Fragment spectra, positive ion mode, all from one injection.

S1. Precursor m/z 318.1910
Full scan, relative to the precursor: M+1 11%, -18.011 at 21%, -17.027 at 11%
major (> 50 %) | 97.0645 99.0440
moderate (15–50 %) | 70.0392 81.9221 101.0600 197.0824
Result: Ion formula probably C15H28NO6+. RT = 246 s Collision energy 30.
Peaks: 97.0645 = C6H9O+; 99.0440 = C5H7O2+; 101.0600 = C5H9O2+

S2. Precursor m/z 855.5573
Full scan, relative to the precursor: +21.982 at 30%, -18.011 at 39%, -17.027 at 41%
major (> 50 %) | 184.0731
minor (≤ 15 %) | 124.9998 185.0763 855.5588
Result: Ion formula probably C46H81NO11P+. What was isolated is the M+1 isotope of that ion. RT = 246 s Collision energy 30.

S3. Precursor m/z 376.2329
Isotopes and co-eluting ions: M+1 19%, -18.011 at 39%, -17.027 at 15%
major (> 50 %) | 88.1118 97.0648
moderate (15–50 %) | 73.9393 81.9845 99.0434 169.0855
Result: Ion formula probably C18H34NO7+. This scan alone may not settle the call. RT = 246 s Collision energy 30.
Peaks: 88.1118 = C5H14N+; 97.0648 = C6H9O+; 99.0434 = C5H7O2+; 169.0855 = C9H13O3+

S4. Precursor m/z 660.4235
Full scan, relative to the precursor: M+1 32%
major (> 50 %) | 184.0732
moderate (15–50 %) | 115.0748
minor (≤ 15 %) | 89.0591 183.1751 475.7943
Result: Candidate ion formulas, none certain: C34H63NO9P+ (77% of fragment height). Assuming C34H63NO9P+: fragment formulas: 184.0732 C5H15NO4P+, 115.0748 C6H11O2+. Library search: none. RT = 246 s Collision energy 30.

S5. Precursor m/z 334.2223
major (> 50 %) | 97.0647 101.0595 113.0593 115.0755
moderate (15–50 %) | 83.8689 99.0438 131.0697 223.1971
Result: Likely formula C16H28O6 ([M+NH4]+, ion C16H32NO6+). The spectrum may be mixed. RT = 247 s Collision energy 30.
Peaks: 97.0647 = C6H9O+; 99.0438 = C5H7O2+; 101.0595 = C5H9O2+; 113.0593 = C6H9O2+; 115.0755 = C6H11O2+; 131.0697 = C6H11O3+

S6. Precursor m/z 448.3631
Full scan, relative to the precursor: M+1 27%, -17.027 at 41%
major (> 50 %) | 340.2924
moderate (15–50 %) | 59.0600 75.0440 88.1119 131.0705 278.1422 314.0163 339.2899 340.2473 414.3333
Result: Ion formula probably C24H50NO6+. This scan alone may not settle the call. Some main peaks are unassigned, so the spectrum may be mixed. RT = 247 s Collision energy 30.

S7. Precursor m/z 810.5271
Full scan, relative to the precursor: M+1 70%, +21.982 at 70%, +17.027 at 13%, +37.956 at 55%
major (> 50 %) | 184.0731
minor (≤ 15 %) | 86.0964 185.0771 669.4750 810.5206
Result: Likely formula C44H76NO10P ([M+H]+, ion C44H77NO10P+). Class: Glycerophospholipids. RT = 247 s Collision energy 30.
Peaks: 86.0964 = C5H12N+; 184.0731 = C5H15NO4P+; 810.5206 = C44H77NO10P+ precursor
Possible structures (probability): CCCCCCCCCCCCCCCC(=O)OCC(COP(=O)([O-])OCC[N+](C)(C)C)OC(=O)CCCC=CCC1C=CC(=O)C1=CC1OC1CCCCC as [M+H]+ 4%; CCCCCC=CC=CC(=O)CCCCCCCC(=O)OC(COC(=O)CCCCCCCCc1oc(CCC)c(C)c1C)COP(=O)(O)OCC[N+](C)(C)C as [M+H]+ 3%; CCC=CCC(O)C=CC=CCCCCCCCC(=O)OC(COC(=O)CCCCCCCCc1oc(CCC)c(C)c1C)COP(=O)(O)OCC[N+](C)(C)C as [M+H]+ 3%; CCC=CCC(O)C=CC=CCCCCCCCC(=O)OCC(COP(=O)(O)OCC[N+](C)(C)C)OC(=O)CCCCCCCCc1oc(CCC)c(C)c1C as [M+H]+ 3%; none of these 87%

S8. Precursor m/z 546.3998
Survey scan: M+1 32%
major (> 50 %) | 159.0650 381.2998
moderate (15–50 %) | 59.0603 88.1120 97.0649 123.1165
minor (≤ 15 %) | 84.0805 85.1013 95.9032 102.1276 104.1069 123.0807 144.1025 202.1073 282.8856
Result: Candidate ion formulas, none certain: C29H56NO8+ (72% of fragment height). Assuming C29H56NO8+: main product ions: 381.2998 C23H41O4+, 202.1073 C9H16NO4+, 159.0650 C7H11O4+, 144.1025 C7H14NO2+, 123.1165 C9H15+, 123.0807 C8H11O+, 104.1069 C5H14NO+, 102.1276 C6H16N+, 97.0649 C6H9O+, 88.1120 C5H14N+, 85.1013 C6H13+, 84.0805 C5H10N+. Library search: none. RT = 247 s Collision energy 30.

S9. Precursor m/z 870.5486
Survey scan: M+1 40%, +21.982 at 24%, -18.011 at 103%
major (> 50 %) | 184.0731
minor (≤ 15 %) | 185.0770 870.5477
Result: Ion formula probably C46H81NO12P+. RT = 248 s Collision energy 30.
Peaks: 184.0731 = C5H15NO4P+; 870.5477 = C46H81NO12P+ precursor
Possible structures for C46H81NO12P [M+H]+ (probability): CCCCCC(O)C=CC1C(=O)CC(O)C1CCCCCCC(=O)OCC(COP(=O)(O)OCC[N+](C)(C)C)OC(=O)CCCCCCCCc1oc(CCC)c(C)c1C 6%; CCCCCC(O)C=CC1C(=O)CC(O)C1CCCCCCC(=O)OC(COC(=O)CCCCCCCCc1oc(CCC)c(C)c1C)COP(=O)(O)OCC[N+](C)(C)C 6%; none of these 88%

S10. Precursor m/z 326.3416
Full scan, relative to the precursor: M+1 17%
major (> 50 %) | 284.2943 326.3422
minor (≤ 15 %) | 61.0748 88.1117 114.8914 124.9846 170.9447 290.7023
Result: Ion formula probably C21H44NO+. RT = 248 s Collision energy 30.
Peaks: 88.1117 = C5H14N+; 284.2943 = C18H38NO+ loss of C3H6; 326.3422 = C21H44NO+ precursor

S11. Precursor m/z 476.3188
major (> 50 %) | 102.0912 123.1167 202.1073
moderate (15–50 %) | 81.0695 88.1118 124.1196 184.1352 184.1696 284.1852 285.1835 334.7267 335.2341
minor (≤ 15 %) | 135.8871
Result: By mass alone: 123.1167 C9H15+, 102.0912 C5H12NO+, 88.1118 C5H14N+, 81.0695 C6H9+. No formula scored well. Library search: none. The spectrum may be mixed. RT = 248 s Collision energy 30.

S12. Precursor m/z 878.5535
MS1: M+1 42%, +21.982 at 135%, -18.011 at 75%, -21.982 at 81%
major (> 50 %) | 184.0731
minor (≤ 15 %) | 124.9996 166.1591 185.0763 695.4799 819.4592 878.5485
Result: Ion formula probably C48H81NO11P+. RT = 248 s Collision energy 30.
Peaks: 184.0731 = C5H15NO4P+; 695.4799 = C43H68O5P+; 878.5485 = C48H81NO11P+ precursor

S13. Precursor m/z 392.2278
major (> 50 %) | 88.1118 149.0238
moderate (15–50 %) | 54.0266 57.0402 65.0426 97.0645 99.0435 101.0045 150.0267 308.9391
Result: Ion formula probably C18H34NO8+. This scan alone may not settle the call. The spectrum may be mixed. RT = 248 s Collision energy 30.
Peaks: 88.1118 = C5H14N+; 97.0645 = C6H9O+; 99.0435 = C5H7O2+; 149.0238 = C8H5O3+

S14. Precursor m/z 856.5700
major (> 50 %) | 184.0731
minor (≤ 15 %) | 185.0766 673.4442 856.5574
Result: Ion formula probably C46H83NO11P+. The spectrum may be mixed. RT = 248 s Collision energy 30.
Peaks: 184.0731 = C5H15NO4P+

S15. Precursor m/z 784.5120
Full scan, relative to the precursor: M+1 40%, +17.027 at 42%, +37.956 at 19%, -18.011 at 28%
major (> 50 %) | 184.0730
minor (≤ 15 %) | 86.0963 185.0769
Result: Tentatively the lipid PC 34:5;O2 (C42H74NO10P, [M+H]+). RT = 248 s Collision energy 30.
Peaks: 184.0730 = C5H15NO4P+

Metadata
Species: Caenorhabditis elegans
Acquired on: Thermo Orbitrap ID-X Tribrid
Method: positive mode lipidomics, C18
Material: whole worms (day 1 adults)
Medium: NGM plates with OP50, 51 mM NaCl
Genotype: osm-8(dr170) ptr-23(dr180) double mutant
Time: day 1 adult
Sample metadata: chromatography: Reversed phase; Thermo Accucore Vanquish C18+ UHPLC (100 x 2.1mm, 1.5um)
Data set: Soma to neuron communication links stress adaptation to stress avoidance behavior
